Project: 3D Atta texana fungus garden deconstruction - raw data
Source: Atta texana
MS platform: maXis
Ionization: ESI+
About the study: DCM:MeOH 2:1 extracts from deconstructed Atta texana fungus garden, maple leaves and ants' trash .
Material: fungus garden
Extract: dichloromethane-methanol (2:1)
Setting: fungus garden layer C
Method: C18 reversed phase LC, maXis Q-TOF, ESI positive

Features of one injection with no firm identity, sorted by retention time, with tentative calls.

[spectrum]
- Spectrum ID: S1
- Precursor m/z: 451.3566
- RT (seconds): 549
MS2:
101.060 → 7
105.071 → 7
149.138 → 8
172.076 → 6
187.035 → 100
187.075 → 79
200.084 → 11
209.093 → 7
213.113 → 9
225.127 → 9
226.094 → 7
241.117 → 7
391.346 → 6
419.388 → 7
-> Best ion formula, uncertain: C31H47O2+. Some main peaks are unassigned, so the spectrum may be mixed.

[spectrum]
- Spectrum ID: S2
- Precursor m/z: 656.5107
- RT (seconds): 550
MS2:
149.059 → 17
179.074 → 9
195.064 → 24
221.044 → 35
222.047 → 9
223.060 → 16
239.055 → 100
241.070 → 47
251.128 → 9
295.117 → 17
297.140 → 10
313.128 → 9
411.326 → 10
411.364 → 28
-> Best ion formula, uncertain: C37H70NO8+. Estimated probability 0.51.
Peak assignments: 313.128: C15H21O7+ | 295.117: C15H19O6+ | 251.128: C14H19O4+ | 241.070: C11H13O6+ | 239.055: C11H11O6+ | 223.060: C11H11O5+ | 221.044: C11H9O5+ | 149.059: C9H9O2+

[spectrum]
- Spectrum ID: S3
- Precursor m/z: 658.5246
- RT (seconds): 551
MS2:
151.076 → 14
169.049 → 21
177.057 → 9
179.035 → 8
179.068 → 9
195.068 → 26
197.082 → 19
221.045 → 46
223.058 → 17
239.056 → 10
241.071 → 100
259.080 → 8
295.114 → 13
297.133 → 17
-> Best ion formula, uncertain: C37H72NO8+. Estimated probability 0.55.
Peak assignments: 297.133: C15H21O6+ | 259.080: C11H15O7+ | 241.071: C11H13O6+ | 239.056: C11H11O6+ | 221.045: C11H9O5+ | 195.068: C13H9NO+• | 169.049: C8H9O4+

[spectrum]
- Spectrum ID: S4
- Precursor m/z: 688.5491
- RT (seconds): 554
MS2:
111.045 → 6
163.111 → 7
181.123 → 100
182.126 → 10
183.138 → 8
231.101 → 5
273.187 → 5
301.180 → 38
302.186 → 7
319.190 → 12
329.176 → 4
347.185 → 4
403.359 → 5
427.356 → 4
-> Best ion formula, uncertain: C42H74NO6+. This scan alone may not settle the call. Estimated probability 0.80.
Peak assignments: 347.185: C20H27O5+ | 329.176: C20H25O4+ | 319.190: C19H27O4+ | 301.180: C19H25O3+ | 231.101: C14H15O3+ | 183.138: C11H19O2+ | 181.123: C11H17O2+ | 163.111: C11H15O+

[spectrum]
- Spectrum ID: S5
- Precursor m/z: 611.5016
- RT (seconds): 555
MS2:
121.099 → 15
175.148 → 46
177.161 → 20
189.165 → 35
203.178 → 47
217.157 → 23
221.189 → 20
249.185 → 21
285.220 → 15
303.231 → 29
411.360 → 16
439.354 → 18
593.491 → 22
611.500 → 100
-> The ion is C40H67O4+. This scan alone may not settle the call. Estimated probability 0.94.
Peak assignments: 611.500: C40H67O4+ (precursor) | 593.491: C40H65O3+ (H2O lost) | 439.354: C30H47O2+ | 411.360: C29H47O+ | 303.231: C20H31O2+ | 285.220: C20H29O+ | 249.185: C16H25O2+ | 221.189: C15H25O+ | 203.178: C15H23+ | 175.148: C13H19+

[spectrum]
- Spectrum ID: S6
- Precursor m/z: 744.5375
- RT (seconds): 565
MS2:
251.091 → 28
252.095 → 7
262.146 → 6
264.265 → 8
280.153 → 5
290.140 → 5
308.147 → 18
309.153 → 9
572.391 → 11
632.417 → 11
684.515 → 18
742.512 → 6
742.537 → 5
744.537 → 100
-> Losses from the precursor: C2H4O2 to 684.515.

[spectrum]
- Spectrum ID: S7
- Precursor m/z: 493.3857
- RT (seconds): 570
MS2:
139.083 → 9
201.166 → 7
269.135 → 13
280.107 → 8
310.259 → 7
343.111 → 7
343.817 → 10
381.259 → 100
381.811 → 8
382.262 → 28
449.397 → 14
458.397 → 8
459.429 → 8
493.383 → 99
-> Losses from the precursor: CO2 to 449.397.

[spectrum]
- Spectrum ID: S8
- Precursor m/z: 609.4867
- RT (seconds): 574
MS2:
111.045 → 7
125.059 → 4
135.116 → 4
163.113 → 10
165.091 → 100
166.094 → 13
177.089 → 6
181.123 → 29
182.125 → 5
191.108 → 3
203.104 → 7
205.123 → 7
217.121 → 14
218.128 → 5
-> Best ion formula, uncertain: C40H65O4+. Estimated probability 0.81.
Peak assignments: 217.121: C14H17O2+ | 205.123: C13H17O2+ | 181.123: C11H17O2+ | 165.091: C10H13O2+ | 135.116: C10H15+ | 125.059: C7H9O2+

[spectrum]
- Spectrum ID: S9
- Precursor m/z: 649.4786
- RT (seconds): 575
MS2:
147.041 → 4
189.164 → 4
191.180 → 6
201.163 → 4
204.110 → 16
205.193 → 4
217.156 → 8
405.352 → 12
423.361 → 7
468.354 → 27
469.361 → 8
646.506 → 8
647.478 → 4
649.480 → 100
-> No annotation.

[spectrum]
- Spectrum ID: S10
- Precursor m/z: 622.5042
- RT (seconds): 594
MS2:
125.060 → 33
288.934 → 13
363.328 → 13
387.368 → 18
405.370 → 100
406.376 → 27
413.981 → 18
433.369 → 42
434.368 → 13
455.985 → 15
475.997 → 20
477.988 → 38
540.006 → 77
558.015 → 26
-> Best ion formula, uncertain: C37H68NO6+. This scan alone may not settle the call.

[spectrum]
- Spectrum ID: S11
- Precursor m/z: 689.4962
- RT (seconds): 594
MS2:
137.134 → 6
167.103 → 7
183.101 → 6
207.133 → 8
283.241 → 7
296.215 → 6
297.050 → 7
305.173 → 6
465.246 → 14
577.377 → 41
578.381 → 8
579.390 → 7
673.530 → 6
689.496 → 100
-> No confident match or formula.

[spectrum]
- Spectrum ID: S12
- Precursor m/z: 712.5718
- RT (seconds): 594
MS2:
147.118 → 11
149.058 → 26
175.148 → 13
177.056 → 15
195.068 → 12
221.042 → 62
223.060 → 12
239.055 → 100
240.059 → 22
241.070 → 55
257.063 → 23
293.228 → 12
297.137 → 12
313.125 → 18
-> Unassigned.

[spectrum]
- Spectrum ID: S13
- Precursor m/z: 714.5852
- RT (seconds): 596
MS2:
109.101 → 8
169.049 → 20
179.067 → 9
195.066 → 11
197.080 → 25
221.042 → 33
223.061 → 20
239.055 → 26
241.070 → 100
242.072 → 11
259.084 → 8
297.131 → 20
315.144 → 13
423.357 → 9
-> Low-mass fragments fit 109.101 C8H13+.

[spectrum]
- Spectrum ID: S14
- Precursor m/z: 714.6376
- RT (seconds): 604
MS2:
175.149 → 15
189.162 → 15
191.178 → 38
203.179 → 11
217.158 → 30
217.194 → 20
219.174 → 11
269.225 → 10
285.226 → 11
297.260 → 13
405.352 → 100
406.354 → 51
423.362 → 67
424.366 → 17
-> C46H84NO4+; most likely C46H80O4 as [M+NH4]+. No structure assigned. Some main peaks are unassigned, so the spectrum may be mixed.

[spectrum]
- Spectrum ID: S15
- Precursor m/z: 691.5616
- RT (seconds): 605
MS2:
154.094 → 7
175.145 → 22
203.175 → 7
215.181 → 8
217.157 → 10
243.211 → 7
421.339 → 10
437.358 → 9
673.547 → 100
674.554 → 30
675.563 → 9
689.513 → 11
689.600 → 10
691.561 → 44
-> Likely inorganic or metal-containing ion. This scan alone may not settle the call. Estimated probability 0.65.
